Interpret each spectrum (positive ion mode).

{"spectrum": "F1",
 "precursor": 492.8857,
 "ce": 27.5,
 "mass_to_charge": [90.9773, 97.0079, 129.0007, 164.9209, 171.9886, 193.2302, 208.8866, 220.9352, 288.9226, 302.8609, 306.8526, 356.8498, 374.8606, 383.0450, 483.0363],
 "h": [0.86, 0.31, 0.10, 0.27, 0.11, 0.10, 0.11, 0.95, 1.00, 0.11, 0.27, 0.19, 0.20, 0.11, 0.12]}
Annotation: Reads as inorganic or metal-containing ion. Observed at 34.5 min.

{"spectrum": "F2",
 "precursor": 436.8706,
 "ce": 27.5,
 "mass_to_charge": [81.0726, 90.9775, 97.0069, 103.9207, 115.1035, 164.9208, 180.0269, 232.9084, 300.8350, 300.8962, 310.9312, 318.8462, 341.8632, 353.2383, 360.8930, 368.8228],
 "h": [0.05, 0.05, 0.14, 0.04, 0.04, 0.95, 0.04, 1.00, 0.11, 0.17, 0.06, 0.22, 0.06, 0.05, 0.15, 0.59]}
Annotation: Reads as inorganic or metal-containing ion. The spectrum may be mixed. Observed at 34.5 min.

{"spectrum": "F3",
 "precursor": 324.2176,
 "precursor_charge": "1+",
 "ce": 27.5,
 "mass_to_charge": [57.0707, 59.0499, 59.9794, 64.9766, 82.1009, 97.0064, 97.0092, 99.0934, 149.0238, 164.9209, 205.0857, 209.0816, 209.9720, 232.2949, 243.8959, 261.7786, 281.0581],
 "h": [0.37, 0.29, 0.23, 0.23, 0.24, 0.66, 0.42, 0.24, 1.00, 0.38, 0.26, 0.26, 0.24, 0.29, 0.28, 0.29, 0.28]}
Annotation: Best ion formula, uncertain: C18H30NO4+. Some main peaks are unassigned, so the spectrum may be mixed. Observed at 34.5 min.

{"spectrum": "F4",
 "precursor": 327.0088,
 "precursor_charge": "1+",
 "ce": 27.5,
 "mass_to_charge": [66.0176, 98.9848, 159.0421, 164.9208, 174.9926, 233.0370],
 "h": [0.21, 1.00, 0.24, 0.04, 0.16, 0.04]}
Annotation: Best ion formula, uncertain: C9H19Cl3O4P+. Observed at 34.5 min.

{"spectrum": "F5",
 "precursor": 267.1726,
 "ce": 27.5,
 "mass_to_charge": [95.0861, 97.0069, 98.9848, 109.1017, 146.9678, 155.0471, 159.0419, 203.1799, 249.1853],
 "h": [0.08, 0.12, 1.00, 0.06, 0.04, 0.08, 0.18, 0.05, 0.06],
 "ion": ["C7H11+", "", "H4O4P+", "C8H13+", "", "C4H12O4P+", "", "", ""]}
Annotation: [M+H]+ of C12H27O4P; probably Tributyl phosphate, CCCCOP(=O)(OCCCC)OCCCC or a near isomer. Class: Organic phosphoric acids and derivatives. The spectrum may be mixed. Observed at 34.5 min.
Chance of each structure for C12H27O4P [M+H]+: Tributyl phosphate, CCCCOP(=O)(OCCCC)OCCCC: 0.39; Triisobutyl phosphate, CC(C)COP(=O)(OCC(C)C)OCC(C)C: 0.04; other: 0.57

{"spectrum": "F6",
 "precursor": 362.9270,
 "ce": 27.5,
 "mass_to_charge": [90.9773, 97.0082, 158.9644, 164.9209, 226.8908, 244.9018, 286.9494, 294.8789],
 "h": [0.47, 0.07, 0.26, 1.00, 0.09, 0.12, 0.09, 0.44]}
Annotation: Reads as inorganic or metal-containing ion. The spectrum may be mixed. Observed at 34.5 min.

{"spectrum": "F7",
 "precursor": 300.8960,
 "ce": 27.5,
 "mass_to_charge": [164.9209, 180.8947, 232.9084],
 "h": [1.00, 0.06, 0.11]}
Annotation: Reads as inorganic or metal-containing ion. Observed at 34.5 min.

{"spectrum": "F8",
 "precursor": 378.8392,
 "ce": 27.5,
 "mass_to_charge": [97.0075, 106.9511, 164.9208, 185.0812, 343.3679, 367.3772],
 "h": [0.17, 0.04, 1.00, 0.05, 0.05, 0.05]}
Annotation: Reads as inorganic or metal-containing ion. A better scan would help confirm this. Observed at 34.5 min.

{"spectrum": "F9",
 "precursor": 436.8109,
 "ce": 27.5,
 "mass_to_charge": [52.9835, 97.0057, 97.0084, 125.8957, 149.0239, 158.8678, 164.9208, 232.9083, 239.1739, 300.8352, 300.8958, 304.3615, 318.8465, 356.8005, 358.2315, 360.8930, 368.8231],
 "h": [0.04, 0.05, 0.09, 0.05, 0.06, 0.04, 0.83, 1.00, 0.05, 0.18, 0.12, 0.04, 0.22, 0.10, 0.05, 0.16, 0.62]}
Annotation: Reads as inorganic or metal-containing ion. The spectrum may be mixed. Observed at 34.5 min.

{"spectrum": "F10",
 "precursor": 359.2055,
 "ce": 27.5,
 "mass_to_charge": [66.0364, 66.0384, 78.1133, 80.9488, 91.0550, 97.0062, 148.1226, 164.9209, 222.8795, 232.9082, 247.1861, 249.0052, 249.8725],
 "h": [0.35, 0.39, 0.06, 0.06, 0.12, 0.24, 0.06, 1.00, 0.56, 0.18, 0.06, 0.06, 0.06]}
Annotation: Best ion formula, uncertain: C21H28NO4+. The selected precursor is its M+1 isotope peak. Observed at 34.5 min.

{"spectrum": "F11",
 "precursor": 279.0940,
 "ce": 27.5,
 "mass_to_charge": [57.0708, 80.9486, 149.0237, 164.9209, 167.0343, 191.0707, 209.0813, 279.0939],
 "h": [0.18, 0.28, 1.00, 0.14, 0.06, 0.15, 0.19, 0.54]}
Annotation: Best ion formula, uncertain: C18H16OP+. Some main peaks are unassigned, so the spectrum may be mixed. The spectrum may be mixed. Observed at 34.5 min.

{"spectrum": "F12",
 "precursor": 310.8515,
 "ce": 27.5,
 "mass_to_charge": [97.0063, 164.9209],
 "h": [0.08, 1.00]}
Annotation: Reads as inorganic or metal-containing ion. A better scan would help confirm this. Observed at 34.5 min.

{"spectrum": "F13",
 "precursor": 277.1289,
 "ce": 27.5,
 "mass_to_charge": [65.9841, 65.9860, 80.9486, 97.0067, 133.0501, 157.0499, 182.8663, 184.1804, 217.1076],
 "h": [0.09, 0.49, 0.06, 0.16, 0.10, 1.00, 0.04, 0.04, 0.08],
 "ion": ["", "", "", "", "C5H9O4+", "C7H9O4+", "", "", "C10H17O5+"]}
Annotation: Likely Triethyl citrate, CCOC(=O)CC(O)(CC(=O)OCC)C(=O)OCC (C12H20O7, [M+H]+). Class: Carboxylic acids and derivatives. A better scan would help confirm this. Observed at 34.5 min.
Chance of each structure for C12H20O7 [M+H]+: Triethyl citrate, CCOC(=O)CC(O)(CC(=O)OCC)C(=O)OCC: 0.82; other: 0.18

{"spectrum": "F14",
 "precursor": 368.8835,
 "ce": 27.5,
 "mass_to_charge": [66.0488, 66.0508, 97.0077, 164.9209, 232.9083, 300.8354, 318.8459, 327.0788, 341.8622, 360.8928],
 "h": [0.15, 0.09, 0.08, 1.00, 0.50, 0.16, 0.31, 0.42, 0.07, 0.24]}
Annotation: Reads as inorganic or metal-containing ion. The spectrum may be mixed. Observed at 34.5 min.

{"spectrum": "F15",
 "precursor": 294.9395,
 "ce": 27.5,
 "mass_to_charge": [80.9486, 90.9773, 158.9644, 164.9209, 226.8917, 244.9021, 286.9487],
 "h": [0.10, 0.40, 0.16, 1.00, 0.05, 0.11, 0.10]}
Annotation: Reads as inorganic or metal-containing ion. A better scan would help confirm this. The spectrum may be mixed. Observed at 34.5 min.

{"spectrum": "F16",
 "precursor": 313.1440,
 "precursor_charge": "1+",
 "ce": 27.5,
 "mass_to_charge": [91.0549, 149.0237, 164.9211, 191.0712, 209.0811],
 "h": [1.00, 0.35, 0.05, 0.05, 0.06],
 "ion": ["C7H7+", "C8H5O3+", "", "C11H11O3+", "C11H13O4+"]}
Annotation: [M+H]+ of C19H20O4; probably Benzyl butyl phthalate, CCCCOC(=O)c1ccccc1C(=O)OCc1ccccc1 or a near isomer. Class: Benzene and substituted derivatives. Observed at 34.5 min.
Chance of each structure for C19H20O4 [M+H]+: Benzyl butyl phthalate, CCCCOC(=O)c1ccccc1C(=O)OCc1ccccc1: 0.82; other: 0.18

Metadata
Organism: Homo sapiens
Mass spectrometer: Thermo Q Exactive Orbitrap
Extract: hexane phase
Method: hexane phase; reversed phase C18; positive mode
Material: Adipocyte spheroids
Time: day 0
Strain: TERT-hWA
Treatment: adipogenic differentiation cocktail
Study: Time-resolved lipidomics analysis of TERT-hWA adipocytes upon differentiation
